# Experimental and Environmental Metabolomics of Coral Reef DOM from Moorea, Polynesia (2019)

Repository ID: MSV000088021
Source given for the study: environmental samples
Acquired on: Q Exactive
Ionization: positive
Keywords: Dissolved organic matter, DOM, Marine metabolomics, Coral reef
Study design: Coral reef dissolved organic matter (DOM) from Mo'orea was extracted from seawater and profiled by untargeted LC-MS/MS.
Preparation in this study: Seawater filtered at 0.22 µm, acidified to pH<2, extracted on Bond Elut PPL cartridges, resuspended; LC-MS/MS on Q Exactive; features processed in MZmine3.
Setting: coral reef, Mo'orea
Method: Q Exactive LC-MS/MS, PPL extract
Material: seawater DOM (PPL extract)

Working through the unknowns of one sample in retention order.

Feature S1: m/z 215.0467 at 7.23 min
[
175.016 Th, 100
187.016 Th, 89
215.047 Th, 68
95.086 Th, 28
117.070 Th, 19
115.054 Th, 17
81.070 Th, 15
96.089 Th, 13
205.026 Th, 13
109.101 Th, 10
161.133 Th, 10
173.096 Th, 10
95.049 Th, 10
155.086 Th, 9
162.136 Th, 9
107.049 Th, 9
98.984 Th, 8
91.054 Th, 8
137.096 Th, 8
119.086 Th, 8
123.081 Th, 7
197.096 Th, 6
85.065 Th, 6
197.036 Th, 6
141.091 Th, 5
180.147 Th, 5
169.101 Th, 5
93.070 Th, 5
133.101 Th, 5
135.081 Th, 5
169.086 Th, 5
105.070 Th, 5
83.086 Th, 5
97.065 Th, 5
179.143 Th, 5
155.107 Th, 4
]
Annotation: Likely formula C9H11O4P ([M+H]+, ion C9H12O4P+). Estimated probability 0.88.
Fragment ions: 215.047 precursor; 197.036 C9H10O3P+ (loss of H2O); 187.016 C7H8O4P+ (loss of C2H4); 175.016 C6H8O4P+ (loss of C3H4); 135.081 C9H11O+ (loss of HPO3); 123.081 C8H11O+ (loss of CHO3P); 119.086 C9H11+ (loss of HO4P); 117.070 C9H9+ (loss of H3PO4); 115.054 C9H7+ (loss of H5O4P); 107.049 C7H7O+; 105.070 C8H9+; 98.984 H4O4P+; 97.065 C6H9O+; 95.086 C7H11+; 95.049 C6H7O+; 93.070 C7H9+; 91.054 C7H7+; 85.065 C5H9O+; 83.086 C6H11+; 81.070 C6H9+

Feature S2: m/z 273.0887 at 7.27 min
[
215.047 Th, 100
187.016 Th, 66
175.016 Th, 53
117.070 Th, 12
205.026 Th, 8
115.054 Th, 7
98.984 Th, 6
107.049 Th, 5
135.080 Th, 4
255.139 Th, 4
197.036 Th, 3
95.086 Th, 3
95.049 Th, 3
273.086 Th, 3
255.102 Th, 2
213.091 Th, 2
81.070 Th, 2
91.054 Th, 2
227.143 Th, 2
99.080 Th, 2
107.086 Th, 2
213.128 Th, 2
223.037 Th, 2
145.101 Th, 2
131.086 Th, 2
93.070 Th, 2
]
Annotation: Tentative composition C14H18KO3+. This ion alone may not settle the call. Estimated probability 0.88.
Fragment ions: 273.086 precursor; 215.047 C11H12KO2+ (loss of C3H6O); 205.026 C9H10KO3+ (loss of C5H8); 187.016 C9H8KO2+ (loss of C5H10O); 175.016 C8H8KO2+ (loss of C6H10O); 135.080 C9H11O+; 117.070 C9H9+; 115.054 C9H7+; 107.049 C7H7O+; 98.984 C2H4KO2+

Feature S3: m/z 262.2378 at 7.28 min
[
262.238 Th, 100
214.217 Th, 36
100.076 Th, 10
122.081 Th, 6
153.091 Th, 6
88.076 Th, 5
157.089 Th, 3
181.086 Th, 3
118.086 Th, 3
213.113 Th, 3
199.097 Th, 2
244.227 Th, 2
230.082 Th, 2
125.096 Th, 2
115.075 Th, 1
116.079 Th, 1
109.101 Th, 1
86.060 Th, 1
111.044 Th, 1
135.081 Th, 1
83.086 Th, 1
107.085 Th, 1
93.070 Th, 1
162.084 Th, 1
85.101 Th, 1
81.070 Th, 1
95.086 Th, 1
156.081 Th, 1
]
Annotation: Tentative composition C14H32NO3+. Estimated probability 0.75.
Fragment ions: 262.238 precursor; 244.227 C14H30NO2+ (loss of H2O); 214.217 C13H28NO+ (loss of CH4O2); 125.096 C8H13O+; 122.081 C4H12NO3+; 118.086 C5H12NO2+; 100.076 C5H10NO+; 88.076 C4H10NO+

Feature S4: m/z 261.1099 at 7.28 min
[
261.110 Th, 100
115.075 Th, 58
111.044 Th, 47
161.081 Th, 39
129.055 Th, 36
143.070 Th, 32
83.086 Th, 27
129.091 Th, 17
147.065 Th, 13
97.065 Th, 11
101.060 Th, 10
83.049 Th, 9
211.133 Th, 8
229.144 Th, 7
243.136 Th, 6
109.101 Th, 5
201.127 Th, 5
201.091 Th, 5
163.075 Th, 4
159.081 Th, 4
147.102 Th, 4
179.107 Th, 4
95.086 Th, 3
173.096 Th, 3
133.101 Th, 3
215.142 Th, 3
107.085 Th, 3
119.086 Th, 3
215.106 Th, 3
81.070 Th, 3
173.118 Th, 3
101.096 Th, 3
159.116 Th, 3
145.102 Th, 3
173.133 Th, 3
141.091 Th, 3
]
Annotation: Likely formula C13H18O4 ([M+Na]+, ion C13H18NaO4+). Estimated probability 0.88.
Fragment ions: 261.110 precursor; 201.091 C13H13O2+ (loss of H5NaO2); 179.107 C11H15O2+ (loss of C2H3NaO2); 173.118 C9H17O3+ (loss of C4HNaO); 173.096 C12H13O+ (loss of CH5NaO3); 163.075 C10H11O2+ (loss of C3H7NaO2); 161.081 C7H13O4+; 159.116 C12H15+; 159.081 C11H11O+; 147.102 C7H15O3+; 147.065 C6H11O4+; 145.102 C11H13+; 143.070 C7H11O3+; 141.091 C8H13O2+; 133.101 C10H13+; 129.091 C7H13O2+; 129.055 C6H9O3+; 119.086 C9H11+; 115.075 C6H11O2+; 111.044 C6H7O2+; 109.101 C8H13+; 107.085 C8H11+; 101.096 C6H13O+; 101.060 C5H9O2+; 97.065 C6H9O+; 95.086 C7H11+; 83.086 C6H11+; 83.049 C5H7O+; 81.070 C6H9+

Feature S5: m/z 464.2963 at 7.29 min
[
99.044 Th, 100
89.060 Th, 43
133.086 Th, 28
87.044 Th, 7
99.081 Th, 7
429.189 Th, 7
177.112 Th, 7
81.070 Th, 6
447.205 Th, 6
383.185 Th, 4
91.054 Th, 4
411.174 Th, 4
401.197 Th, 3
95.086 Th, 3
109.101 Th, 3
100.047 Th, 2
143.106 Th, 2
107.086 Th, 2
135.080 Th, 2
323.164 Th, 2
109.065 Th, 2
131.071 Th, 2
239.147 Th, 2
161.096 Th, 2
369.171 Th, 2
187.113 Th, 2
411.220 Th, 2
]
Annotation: Fragments with one fitting formula: 133.086 C6H13O3+, 99.081 C6H11O+, 99.044 C5H7O2+, 89.060 C4H9O2+, 87.044 C4H7O2+, 81.070 C6H9+. No formula scored well. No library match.

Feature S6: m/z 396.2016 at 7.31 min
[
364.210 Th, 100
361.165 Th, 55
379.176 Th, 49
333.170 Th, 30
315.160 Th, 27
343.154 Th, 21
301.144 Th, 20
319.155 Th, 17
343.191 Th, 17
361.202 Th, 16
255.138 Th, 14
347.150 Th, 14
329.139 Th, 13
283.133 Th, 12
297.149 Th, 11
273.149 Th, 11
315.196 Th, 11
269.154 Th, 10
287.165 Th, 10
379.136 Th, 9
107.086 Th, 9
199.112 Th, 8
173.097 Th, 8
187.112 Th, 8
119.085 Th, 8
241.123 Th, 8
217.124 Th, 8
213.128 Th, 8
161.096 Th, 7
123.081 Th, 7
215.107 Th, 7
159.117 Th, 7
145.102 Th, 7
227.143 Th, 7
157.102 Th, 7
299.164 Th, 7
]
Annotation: Likely formula C20H26O7 ([M+NH4]+, ion C20H30NO7+). Estimated probability 0.97.
Fragment ions: 379.176 C20H27O7+ (loss of NH3); 361.165 C20H25O6+ (loss of H2O + NH3); 347.150 C19H23O6+ (loss of CH7NO); 343.154 C20H23O5+ (loss of 2 H2O + NH3); 333.170 C19H25O5+ (loss of CH5NO2); 329.139 C19H21O5+ (loss of CH9NO2); 319.155 C18H23O5+ (loss of C2H7NO2); 315.160 C19H23O4+ (loss of CH7NO3); 301.144 C18H21O4+ (loss of C2H9NO3); 299.164 C19H23O3+ (loss of CH7NO4); 297.149 C19H21O3+ (loss of CH9NO4); 287.165 C18H23O3+; 283.133 C18H19O3+; 273.149 C17H21O3+; 269.154 C18H21O2+; 255.138 C17H19O2+; 227.143 C16H19O+; 215.107 C14H15O2+; 213.128 C15H17O+; 199.112 C14H15O+; 187.112 C13H15O+; 173.097 C12H13O+; 161.096 C11H13O+; 159.117 C12H15+; 157.102 C12H13+; 145.102 C11H13+; 123.081 C8H11O+; 119.085 C9H11+; 107.086 C8H11+

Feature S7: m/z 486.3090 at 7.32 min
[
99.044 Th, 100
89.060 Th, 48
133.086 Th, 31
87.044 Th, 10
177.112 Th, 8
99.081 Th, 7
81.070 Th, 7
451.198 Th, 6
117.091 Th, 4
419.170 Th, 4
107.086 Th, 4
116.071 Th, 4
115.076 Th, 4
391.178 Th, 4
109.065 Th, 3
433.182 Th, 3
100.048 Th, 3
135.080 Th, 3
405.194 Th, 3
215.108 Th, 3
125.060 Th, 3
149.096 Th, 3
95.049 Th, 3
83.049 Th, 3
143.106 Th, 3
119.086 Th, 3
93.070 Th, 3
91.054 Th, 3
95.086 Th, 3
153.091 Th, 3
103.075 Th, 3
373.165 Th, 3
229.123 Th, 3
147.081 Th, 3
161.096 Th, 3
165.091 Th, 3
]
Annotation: Fragments with one fitting formula: 133.086 C6H13O3+, 99.081 C6H11O+, 99.044 C5H7O2+, 89.060 C4H9O2+, 87.044 C4H7O2+, 81.070 C6H9+. No formula scored well. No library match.

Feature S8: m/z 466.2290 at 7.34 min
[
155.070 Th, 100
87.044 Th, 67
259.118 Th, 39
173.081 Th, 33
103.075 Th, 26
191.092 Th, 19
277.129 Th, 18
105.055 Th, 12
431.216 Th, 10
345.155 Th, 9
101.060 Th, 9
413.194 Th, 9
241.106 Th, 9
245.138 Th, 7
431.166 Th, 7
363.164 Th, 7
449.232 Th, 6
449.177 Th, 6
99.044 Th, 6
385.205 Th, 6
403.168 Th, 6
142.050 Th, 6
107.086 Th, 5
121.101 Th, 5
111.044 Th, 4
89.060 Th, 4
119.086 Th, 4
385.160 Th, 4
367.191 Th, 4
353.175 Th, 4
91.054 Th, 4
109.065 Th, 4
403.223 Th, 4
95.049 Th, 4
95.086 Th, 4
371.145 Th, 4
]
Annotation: [M+NH4]+ of C20H32O11, probably CC(O)CC(=O)OC(C)CC(=O)OC(C)CC(=O)OC(C)CC(=O)OC(C)CC(=O)O. Estimated probability 0.70.
Fragment ions: 431.216 C20H33NO9+•; 363.164 C16H27O9+; 345.155 C16H25O8+; 277.129 C12H21O7+; 259.118 C12H19O6+; 245.138 C12H21O5+; 191.092 C8H15O5+; 173.081 C8H13O4+; 155.070 C8H11O3+; 121.101 C9H13+; 119.086 C9H11+; 111.044 C6H7O2+; 107.086 C8H11+; 105.055 C4H9O3+; 103.075 C5H11O2+; 101.060 C5H9O2+; 99.044 C5H7O2+; 89.060 C4H9O2+; 87.044 C4H7O2+
Candidates for C20H32O11 [M+NH4]+, with the chance of each: CC(O)CC(=O)OC(C)CC(=O)OC(C)CC(=O)OC(C)CC(=O)OC(C)CC(=O)O 0.70; other 0.30

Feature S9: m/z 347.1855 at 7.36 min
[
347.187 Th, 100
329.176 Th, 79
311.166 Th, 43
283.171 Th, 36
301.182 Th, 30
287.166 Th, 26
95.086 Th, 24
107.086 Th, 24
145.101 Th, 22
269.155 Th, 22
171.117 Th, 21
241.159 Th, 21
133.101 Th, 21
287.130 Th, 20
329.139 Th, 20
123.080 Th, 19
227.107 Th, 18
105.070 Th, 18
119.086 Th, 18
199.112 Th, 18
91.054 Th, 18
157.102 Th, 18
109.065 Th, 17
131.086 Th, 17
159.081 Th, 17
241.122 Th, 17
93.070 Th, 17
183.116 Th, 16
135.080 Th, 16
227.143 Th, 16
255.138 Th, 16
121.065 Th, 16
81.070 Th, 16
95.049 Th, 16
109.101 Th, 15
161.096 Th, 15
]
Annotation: Composition C20H27O5+; not identified further. Estimated probability 1.00.
Fragment ions: 347.187 precursor; 269.155 C18H21O2+ (loss of C2H6O3); 255.138 C17H19O2+ (loss of C3H8O3); 241.159 C17H21O+; 241.122 C16H17O2+; 227.143 C16H19O+; 227.107 C15H15O2+; 199.112 C14H15O+; 183.116 C14H15+; 171.117 C13H15+; 161.096 C11H13O+; 159.081 C11H11O+; 157.102 C12H13+; 145.101 C11H13+; 135.080 C9H11O+; 133.101 C10H13+; 131.086 C10H11+; 123.080 C8H11O+; 121.065 C8H9O+; 119.086 C9H11+; 109.101 C8H13+; 109.065 C7H9O+; 107.086 C8H11+; 105.070 C8H9+; 95.086 C7H11+; 95.049 C6H7O+; 93.070 C7H9+; 91.054 C7H7+; 81.070 C6H9+

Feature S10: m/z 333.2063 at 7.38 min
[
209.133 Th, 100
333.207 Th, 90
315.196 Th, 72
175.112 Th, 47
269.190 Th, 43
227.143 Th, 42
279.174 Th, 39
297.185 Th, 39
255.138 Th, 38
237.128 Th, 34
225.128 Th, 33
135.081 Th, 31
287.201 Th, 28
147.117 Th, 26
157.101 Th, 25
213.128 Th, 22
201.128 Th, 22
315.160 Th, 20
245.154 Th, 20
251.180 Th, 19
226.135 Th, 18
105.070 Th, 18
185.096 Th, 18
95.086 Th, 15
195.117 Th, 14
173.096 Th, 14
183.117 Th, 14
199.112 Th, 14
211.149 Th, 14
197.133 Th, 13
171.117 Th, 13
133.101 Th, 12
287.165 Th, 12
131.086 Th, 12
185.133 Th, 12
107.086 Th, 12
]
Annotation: Composition C20H29O4+; not identified further. Estimated probability 1.00.
Fragment ions: 333.207 precursor; 315.196 C20H27O3+ (loss of H2O); 297.185 C20H25O2+ (loss of 2 H2O); 287.201 C19H27O2+ (loss of CH2O2); 287.165 C18H23O3+ (loss of C2H6O); 279.174 C20H23O+ (loss of 3 H2O); 269.190 C19H25O+ (loss of CH2O2 + H2O); 255.138 C17H19O2+ (loss of C3H10O2); 251.180 C19H23+ (loss of CH6O4); 245.154 C16H21O2+ (loss of C4H8O2); 237.128 C17H17O+ (loss of C3H12O3); 227.143 C16H19O+; 226.135 C16H18O+•; 213.128 C15H17O+; 211.149 C16H19+; 201.128 C14H17O+; 199.112 C14H15O+; 197.133 C15H17+; 185.133 C14H17+; 185.096 C13H13O+; 183.117 C14H15+; 175.112 C12H15O+; 173.096 C12H13O+; 171.117 C13H15+; 157.101 C12H13+; 147.117 C11H15+; 135.081 C9H11O+; 133.101 C10H13+; 131.086 C10H11+; 107.086 C8H11+; 105.070 C8H9+; 95.086 C7H11+

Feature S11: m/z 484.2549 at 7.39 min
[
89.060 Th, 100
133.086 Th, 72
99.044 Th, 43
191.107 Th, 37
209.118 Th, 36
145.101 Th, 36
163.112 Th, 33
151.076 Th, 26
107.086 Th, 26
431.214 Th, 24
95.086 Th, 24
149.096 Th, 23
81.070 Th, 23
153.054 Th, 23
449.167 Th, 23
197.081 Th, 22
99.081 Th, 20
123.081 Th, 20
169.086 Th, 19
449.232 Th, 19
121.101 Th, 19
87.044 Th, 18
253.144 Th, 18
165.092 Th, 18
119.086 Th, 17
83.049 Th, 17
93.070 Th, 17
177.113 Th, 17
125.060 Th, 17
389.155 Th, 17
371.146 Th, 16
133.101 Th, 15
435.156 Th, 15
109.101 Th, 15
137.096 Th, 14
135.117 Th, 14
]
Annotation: Likely formula C24H34O9 ([M+NH4]+, ion C24H38NO9+). Estimated probability 0.89.
Fragment ions: 253.144 C14H21O4+; 209.118 C12H17O3+; 197.081 C10H13O4+; 191.107 C12H15O2+; 177.113 C8H17O4+; 169.086 C9H13O3+; 165.092 C10H13O2+; 163.112 C11H15O+; 153.054 C8H9O3+; 151.076 C9H11O2+; 149.096 C10H13O+; 145.101 C11H13+; 137.096 C9H13O+; 135.117 C10H15+; 133.101 C10H13+; 133.086 C6H13O3+; 125.060 C7H9O2+; 123.081 C8H11O+; 121.101 C9H13+; 119.086 C9H11+; 109.101 C8H13+; 107.086 C8H11+; 99.081 C6H11O+; 99.044 C5H7O2+; 95.086 C7H11+; 93.070 C7H9+; 89.060 C4H9O2+; 87.044 C4H7O2+; 83.049 C5H7O+; 81.070 C6H9+

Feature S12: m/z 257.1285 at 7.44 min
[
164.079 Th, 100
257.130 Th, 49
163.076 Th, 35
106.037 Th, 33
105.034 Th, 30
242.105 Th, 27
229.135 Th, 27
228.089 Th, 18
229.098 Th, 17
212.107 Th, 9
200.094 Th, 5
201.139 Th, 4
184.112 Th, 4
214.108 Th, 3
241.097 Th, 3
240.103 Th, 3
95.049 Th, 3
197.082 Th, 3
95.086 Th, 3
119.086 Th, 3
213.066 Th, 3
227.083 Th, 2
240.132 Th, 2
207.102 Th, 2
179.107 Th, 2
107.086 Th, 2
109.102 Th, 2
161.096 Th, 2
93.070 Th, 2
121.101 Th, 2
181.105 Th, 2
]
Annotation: Composition C15H17N2O2+; not identified further. Estimated probability 0.93.
Fragment ions: 257.130 precursor; 242.105 C14H14N2O2+•; 229.135 C14H17N2O+ (loss of CO); 229.098 C13H13N2O2+ (loss of C2H4); 228.089 C13H12N2O2+•; 212.107 C14H14NO+ (loss of CH3NO); 201.139 C13H17N2+ (loss of C2O2); 163.076 C10H11O2+ (loss of C5H6N2); 105.034 C7H5O+

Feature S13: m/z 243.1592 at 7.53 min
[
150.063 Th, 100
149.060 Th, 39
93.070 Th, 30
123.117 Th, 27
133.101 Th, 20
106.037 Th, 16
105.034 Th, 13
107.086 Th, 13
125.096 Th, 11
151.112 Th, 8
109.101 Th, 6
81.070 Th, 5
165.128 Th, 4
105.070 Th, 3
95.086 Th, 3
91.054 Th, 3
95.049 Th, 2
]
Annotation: Likely formula C13H22O4 ([M+H]+, ion C13H23O4+). Some main peaks are unassigned, so the spectrum may be mixed.

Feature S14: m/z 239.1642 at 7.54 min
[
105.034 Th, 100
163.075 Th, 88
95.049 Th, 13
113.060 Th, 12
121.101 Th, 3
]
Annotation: Likely formula C14H22O3 ([M+H]+, ion C14H23O3+). Estimated probability 0.84.
Fragment ions: 113.060 C6H9O2+; 105.034 C7H5O+; 95.049 C6H7O+

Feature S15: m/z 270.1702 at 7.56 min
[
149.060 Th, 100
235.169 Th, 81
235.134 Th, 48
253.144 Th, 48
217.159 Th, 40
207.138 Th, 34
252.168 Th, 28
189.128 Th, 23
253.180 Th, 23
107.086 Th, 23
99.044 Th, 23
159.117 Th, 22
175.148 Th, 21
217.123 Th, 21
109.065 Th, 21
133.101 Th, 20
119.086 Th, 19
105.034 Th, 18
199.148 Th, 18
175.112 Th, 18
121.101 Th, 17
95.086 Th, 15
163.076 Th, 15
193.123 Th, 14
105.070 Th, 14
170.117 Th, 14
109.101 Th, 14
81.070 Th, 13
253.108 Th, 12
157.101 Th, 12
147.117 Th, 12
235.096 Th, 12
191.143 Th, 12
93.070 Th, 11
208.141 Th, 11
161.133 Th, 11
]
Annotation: Likely formula C14H20O4 ([M+NH4]+, ion C14H24NO4+). Estimated probability 0.76.
Fragment ions: 253.144 C14H21O4+ (loss of NH3); 235.134 C14H19O3+ (loss of H2O + NH3); 217.123 C14H17O2+ (loss of 2 H2O + NH3); 207.138 C13H19O2+ (loss of CH5NO2); 193.123 C12H17O2+ (loss of C2H7NO2); 191.143 C13H19O+ (loss of CH5NO3); 189.128 C13H17O+ (loss of CH7NO3); 175.148 C13H19+ (loss of CH5NO4); 175.112 C12H15O+ (loss of C2H9NO3); 170.117 C9H16NO2+; 161.133 C12H17+; 159.117 C12H15+; 157.101 C12H13+; 147.117 C11H15+; 133.101 C10H13+; 121.101 C9H13+; 119.086 C9H11+; 109.101 C8H13+; 109.065 C7H9O+; 107.086 C8H11+; 105.070 C8H9+; 105.034 C7H5O+; 99.044 C5H7O2+; 95.086 C7H11+; 93.070 C7H9+; 81.070 C6H9+

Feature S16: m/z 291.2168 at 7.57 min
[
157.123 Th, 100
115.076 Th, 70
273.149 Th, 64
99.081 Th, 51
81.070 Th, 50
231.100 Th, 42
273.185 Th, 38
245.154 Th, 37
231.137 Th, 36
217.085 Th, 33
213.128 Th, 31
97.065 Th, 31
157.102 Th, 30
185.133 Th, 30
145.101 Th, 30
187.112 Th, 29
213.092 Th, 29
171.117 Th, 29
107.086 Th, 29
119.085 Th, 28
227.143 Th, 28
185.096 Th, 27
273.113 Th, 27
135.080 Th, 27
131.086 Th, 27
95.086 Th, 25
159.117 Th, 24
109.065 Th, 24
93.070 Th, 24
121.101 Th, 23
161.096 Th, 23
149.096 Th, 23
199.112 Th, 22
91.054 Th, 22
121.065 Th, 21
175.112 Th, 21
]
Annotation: Tentative composition C15H31O5+. A better scan would help confirm this. Estimated probability 0.74.
Fragment ions: 175.112 C12H15O+; 159.117 C12H15+; 157.123 C9H17O2+; 157.102 C12H13+; 149.096 C10H13O+; 145.101 C11H13+; 135.080 C9H11O+; 131.086 C10H11+; 121.101 C9H13+; 121.065 C8H9O+; 119.085 C9H11+; 115.076 C6H11O2+; 109.065 C7H9O+; 107.086 C8H11+; 99.081 C6H11O+; 97.065 C6H9O+; 95.086 C7H11+; 93.070 C7H9+; 91.054 C7H7+; 81.070 C6H9+
